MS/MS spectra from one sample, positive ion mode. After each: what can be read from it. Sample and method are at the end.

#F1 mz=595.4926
67.052 121 / 93.068 161 / 97.101 166 [C7H13+] / 125.131 158
139.111 144 [C9H15O+] / 153.090 120 [C9H13O2+] / 169.122 365 [C10H17O2+] / 181.157 161 [C12H21O+]
185.115 236 / 207.171 205 / 217.198 124 / 277.214 262
293.242 138 / 295.225 228 [C18H31O3+] / 296.233 127 / 321.269 133
375.359 210 / 391.354 647 [C26H47O2+] / 403.355 239 [C27H47O2+] / 405.367 276
435.343 443 / 447.381 159 [C29H51O3+] / 527.712 127 / 541.459 135 [C36H61O3+ (loss of 3 H2O)]
559.468 1000 [C36H63O4+ (loss of 2 H2O)] / 560.474 229 / 577.479 524 [C36H65O5+ (loss of H2O)] / 578.478 213
Interpretation: Best ion formula, uncertain: C36H67O6+.

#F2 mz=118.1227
44.050 842 [C2H6N+ (loss of C4H10O)] / 45.034 386 [C2H5O+ (loss of C4H11N)] / 46.065 89 [C2H8N+ (loss of C4H8O)] / 58.066 1000 [C3H8N+ (loss of C3H8O)]
59.073 845 / 72.081 732 [C4H10N+ (loss of C2H6O)] / 74.096 241 [C4H12N+ (loss of C2H4O)] / 100.112 510 [C6H14N+ (loss of H2O)]
118.122 438 [C6H16NO+ (precursor)]
Interpretation: [M+H]+ of C6H15NO, probably N,N-Diethylethanolamine, CCN(CC)CCO. Likely class: Organonitrogen compounds.
Possible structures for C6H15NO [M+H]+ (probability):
0.80 N,N-Diethylethanolamine, CCN(CC)CCO
0.20 something else

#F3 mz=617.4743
213.151 9 / 337.236 10 / 339.248 104 [C18H36NaO4+] / 443.242 16
563.451 6 / 617.473 1000 [C36H66NaO6+ (precursor)]
Interpretation: Best ion formula, uncertain: C36H66NaO6+.

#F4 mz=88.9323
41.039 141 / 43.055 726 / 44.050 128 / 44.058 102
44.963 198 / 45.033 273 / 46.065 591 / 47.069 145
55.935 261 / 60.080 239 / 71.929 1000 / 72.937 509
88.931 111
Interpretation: Reads as iron adduct ion (FeHO2+).

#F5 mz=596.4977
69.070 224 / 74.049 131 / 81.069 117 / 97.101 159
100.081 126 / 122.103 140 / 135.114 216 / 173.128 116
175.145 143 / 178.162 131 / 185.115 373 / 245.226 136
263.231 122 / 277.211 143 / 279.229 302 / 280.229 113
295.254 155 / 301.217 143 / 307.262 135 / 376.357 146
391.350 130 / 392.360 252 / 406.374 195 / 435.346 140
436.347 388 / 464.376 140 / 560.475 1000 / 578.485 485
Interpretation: Precursor loses H2O to 578.485, 2 H2O to 560.475. Low-mass fragments fit 97.101 C7H13+, 69.070 C5H9+.

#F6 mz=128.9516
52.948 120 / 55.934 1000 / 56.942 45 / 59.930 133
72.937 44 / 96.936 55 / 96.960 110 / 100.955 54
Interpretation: Likely inorganic or metal-containing ion.

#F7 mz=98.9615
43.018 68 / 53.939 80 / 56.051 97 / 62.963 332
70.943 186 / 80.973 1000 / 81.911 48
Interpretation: Likely inorganic or metal-containing ion.

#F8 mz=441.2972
90.977 22 / 93.032 29 [C6H5O+] / 141.128 11 [C9H17O+] / 159.114 16
171.003 7 / 189.016 32 [C8H6NaO4+] / 227.202 18 / 292.940 9
315.157 135 [C17H24NaO4+] / 341.193 18 / 350.260 7 / 367.800 35
377.187 26 / 380.214 10 / 441.295 1000 [C26H42NaO4+ (precursor)]
Interpretation: C26H42NaO4+; most likely C26H42O4 as [M+Na]+. No structure assigned.
Possible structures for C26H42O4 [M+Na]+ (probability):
0.23 Diisononyl phthalate, CC(C)CCCCCCOC(=O)c1ccccc1C(=O)OCCCCCCC(C)C
0.05 CCCCCCCCCOC(=O)c1ccccc1C(=O)OCC(C)CCC(C)CC
0.04 Bis(3,5,5-trimethylhexyl) phthalate, CC(CCOC(=O)c1ccccc1C(=O)OCCC(C)CC(C)(C)C)CC(C)(C)C
0.04 Dinonyl phthalate, CCCCCCCCCOC(=O)c1ccccc1C(=O)OCCCCCCCCC
0.03 2-O-(4-methyloctyl) 1-O-nonyl benzene-1,2-dicarboxylate, CCCCCCCCCOC(=O)c1ccccc1C(=O)OCCCC(C)CCCC
0.61 something else

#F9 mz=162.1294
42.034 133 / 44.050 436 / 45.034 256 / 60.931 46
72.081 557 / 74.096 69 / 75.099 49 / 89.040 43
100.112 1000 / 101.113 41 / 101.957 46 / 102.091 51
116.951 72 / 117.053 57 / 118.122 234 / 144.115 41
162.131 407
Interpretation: Low-mass fragments fit 100.112 C6H14N+, 74.096 C4H12N+, 44.050 C2H6N+, 42.034 C2H4N+.

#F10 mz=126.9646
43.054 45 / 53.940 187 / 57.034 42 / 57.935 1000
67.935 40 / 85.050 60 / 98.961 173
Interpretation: Likely inorganic or metal-containing ion.

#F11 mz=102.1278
41.039 206 [C3H5+ (loss of C3H11N)] / 44.050 215 [C2H6N+ (loss of C4H10)] / 46.065 898 [C2H8N+ (loss of C4H8)] / 57.070 101 [C4H9+ (loss of C2H7N)]
58.066 936 [C3H8N+ (loss of C3H8)] / 72.080 281 [C4H10N+ (loss of C2H6)] / 72.937 93 / 73.935 87
74.058 69 / 74.096 584 [C4H12N+ (loss of C2H4)] / 102.128 1000 [C6H16N+ (precursor)]
Interpretation: [M+H]+ of C6H15N, probably Triethylamine, CCN(CC)CC.
Possible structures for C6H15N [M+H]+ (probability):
0.80 Triethylamine, CCN(CC)CC
0.20 something else

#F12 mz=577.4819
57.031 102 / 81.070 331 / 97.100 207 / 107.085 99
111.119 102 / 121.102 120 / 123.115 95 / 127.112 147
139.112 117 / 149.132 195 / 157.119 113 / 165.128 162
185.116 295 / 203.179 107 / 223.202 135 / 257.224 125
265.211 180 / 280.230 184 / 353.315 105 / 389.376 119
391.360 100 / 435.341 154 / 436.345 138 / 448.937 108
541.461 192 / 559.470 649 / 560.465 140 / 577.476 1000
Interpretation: Precursor loses H2O to 559.470, 2 H2O to 541.461. Low-mass fragments fit 165.128 C11H17O+, 149.132 C11H17+, 139.112 C9H15O+, 127.112 C8H15O+, 107.085 C8H11+, 81.070 C6H9+.

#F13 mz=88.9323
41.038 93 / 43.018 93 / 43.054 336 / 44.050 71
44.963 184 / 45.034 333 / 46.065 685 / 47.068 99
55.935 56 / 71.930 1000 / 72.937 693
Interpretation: Reads as iron adduct ion (FeHO2+).

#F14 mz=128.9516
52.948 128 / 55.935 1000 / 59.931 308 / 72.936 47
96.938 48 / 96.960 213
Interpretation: Likely inorganic or metal-containing ion.

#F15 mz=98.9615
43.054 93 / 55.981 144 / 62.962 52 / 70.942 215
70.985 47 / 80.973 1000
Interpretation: Likely inorganic or metal-containing ion.

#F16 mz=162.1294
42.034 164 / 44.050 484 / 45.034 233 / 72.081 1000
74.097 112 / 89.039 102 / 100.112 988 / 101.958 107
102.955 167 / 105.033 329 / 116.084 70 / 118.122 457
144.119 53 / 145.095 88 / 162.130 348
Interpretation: Low-mass fragments fit 100.112 C6H14N+, 44.050 C2H6N+, 42.034 C2H4N+.

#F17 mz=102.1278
41.039 83 [C3H5+ (loss of C3H11N)] / 44.050 159 [C2H6N+ (loss of C4H10)] / 46.029 71 / 46.065 587 [C2H8N+ (loss of C4H8)]
57.069 159 [C4H9+ (loss of C2H7N)] / 57.934 49 / 58.065 896 [C3H8N+ (loss of C3H8)] / 71.930 57
72.080 278 [C4H10N+ (loss of C2H6)] / 73.938 89 / 74.096 1000 [C4H12N+ (loss of C2H4)] / 102.126 671 [C6H16N+ (precursor)]
Interpretation: [M+H]+ of C6H15N, probably Triethylamine, CCN(CC)CC. Likely class: Organonitrogen compounds.
Possible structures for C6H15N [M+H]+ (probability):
0.80 Triethylamine, CCN(CC)CC
0.20 something else

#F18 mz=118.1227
44.050 862 [C2H6N+ (loss of C4H10O)] / 45.034 401 / 46.066 103 [C2H8N+ (loss of C4H8O)] / 58.066 749 [C3H8N+ (loss of C3H8O)]
59.073 1000 / 70.066 48 / 72.081 791 [C4H10N+ (loss of C2H6O)] / 74.096 263 [C4H12N+ (loss of C2H4O)]
100.112 615 [C6H14N+ (loss of H2O)] / 118.122 340 [C6H16NO+ (precursor)]
Interpretation: [M+H]+ of C6H15NO, probably N,N-Diethylethanolamine, CCN(CC)CCO.
Possible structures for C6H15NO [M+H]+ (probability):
0.80 N,N-Diethylethanolamine, CCN(CC)CCO
0.20 something else

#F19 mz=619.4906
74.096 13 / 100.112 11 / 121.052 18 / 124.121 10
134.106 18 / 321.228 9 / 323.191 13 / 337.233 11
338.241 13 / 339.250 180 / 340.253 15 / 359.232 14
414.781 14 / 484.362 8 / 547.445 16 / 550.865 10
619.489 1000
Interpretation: Low-mass fragments fit 100.112 C6H14N+, 74.096 C4H12N+.

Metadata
Species: Homo sapiens
Acquired on: 6545 Q-TOF LC/MS
Study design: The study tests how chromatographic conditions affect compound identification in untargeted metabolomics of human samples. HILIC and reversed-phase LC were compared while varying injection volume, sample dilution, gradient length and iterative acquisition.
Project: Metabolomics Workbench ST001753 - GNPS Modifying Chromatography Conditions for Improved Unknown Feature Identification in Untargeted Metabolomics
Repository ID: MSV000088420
